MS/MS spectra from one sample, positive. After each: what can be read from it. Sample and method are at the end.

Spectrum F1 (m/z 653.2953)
"653.2957","100"[C37H41N4O7+ precursor] "635.2814","99"[C37H39N4O6+] "575.2659","29"[C35H35N4O4+] "651.4865","25" "566.2517","22"[C35H36NO6+] "613.4038","17" "566.2083","16" "637.3033","16" "583.2377","15"[C36H31N4O4+] "536.2159","14"[C32H30N3O5+] "492.2051","14" "122.0635","13" "184.0804","13"[C5H14NO6+] "575.2311","12"[C34H31N4O5+]
ID: Best ion formula, uncertain: C37H41N4O7+. Elutes at 7.3 min.

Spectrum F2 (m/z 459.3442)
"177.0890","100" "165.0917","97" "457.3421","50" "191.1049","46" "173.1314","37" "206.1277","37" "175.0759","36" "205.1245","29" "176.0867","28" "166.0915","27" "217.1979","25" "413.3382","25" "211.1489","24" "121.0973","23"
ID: Best ion formula, uncertain: C29H47O4+. The call may need more than this one scan. Some main peaks are unassigned, so the spectrum may be mixed. Elutes at 7.4 min.

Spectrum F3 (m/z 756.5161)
"597.4858","100" "598.4895","47" "263.2370","20"[C18H31O+] "261.2200","17"[C18H29O+] "121.1007","10"[C9H13+] "175.1460","9" "109.0980","9" "599.4841","8" "317.2348","8" "421.2567","7"[C24H37O6+] "756.5175","7"[C41H75NO9P+ precursor] "195.0097","7" "306.2708","6" "313.2732","6"[C19H37O3+]
ID: Best ion formula, uncertain: C41H75NO9P+. Elutes at 7.9 min.

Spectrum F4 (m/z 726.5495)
"274.2515","100"[C19H32N+] "245.2249","75"[C18H29+] "257.2267","63"[C19H29+] "275.2344","54"[C19H31O+] "272.2580","44"[C16H34NO2+] "528.4708","40" "145.0990","37" "546.4763","32"[C31H64NO6+] "109.0994","25" "191.1771","25" "159.1161","23"[C12H15+] "193.1964","21"[C14H25+] "292.2664","21" "187.1458","19"
ID: Likely formula C41H75NO9 ([M+H]+, ion C41H76NO9+). Elutes at 7.9 min.

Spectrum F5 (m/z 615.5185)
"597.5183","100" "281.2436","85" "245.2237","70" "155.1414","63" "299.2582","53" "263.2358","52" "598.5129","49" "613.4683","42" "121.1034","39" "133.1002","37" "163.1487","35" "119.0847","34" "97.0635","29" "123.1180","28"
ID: Fragments with one fitting formula: 163.1487 C12H19+, 123.1180 C9H15+. Elutes at 8.1 min.

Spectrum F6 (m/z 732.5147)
"573.4890","100"[C37H65O4+] "574.4908","37" "306.1717","21"[C17H24NO4+] "277.2185","11" "313.2737","11"[C19H37O3+] "589.4799","11"[C37H65O5+] "575.4990","10" "239.2354","9"[C16H31O+] "317.2427","9" "672.4428","6" "590.4875","5"[C33H69NO5P+] "149.1317","5"[C11H17+] "260.1665","5"[C16H22NO2+] "121.1028","5"
ID: Likely formula C39H74NO9P ([M+H]+, ion C39H75NO9P+). Elutes at 8.3 min.

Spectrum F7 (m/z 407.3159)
"179.1075","100"[C11H15O2+] "161.0960","63"[C11H13O+] "133.1008","50"[C10H13+] "180.1058","29" "135.1138","21" "107.0828","18" "105.0700","14"[C8H9+] "109.0645","12"[C7H9O+] "134.1019","11" "197.1336","11"[C15H17+] "119.0864","10"[C9H11+] "119.0581","10" "281.1981","10" "131.0829","10"
ID: Best ion formula, uncertain: C25H43O4+. Elutes at 8.3 min.

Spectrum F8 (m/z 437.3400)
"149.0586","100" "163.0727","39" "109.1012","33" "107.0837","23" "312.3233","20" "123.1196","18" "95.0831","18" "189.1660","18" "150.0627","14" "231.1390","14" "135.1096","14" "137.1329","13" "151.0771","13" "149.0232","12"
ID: Best ion formula, uncertain: C30H45O2+. Some main peaks are unassigned, so the spectrum may be mixed. Elutes at 8.5 min.

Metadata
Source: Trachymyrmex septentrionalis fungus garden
Mass spectrometer: maXis
Preparation in this study: Fungus gardens extracted with dichloromethane:methanol 2:1; UltiMate 3000 UPLC, Kinetex C18 1.7 um 50x2.1 mm column, maXis Q-TOF, ESI positive.
Sample: extract: dichloromethane-methanol 2:1; material: fungus garden; latitude and longitude as deposited: 34.58 N, 78.45 W; method: reverse phase C18, ESI positive, maXis Q-TOF
Dataset: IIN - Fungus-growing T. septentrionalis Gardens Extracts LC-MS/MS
Tags: Trachymyrmex septentrionalis, Fungus-growing ants
Accession: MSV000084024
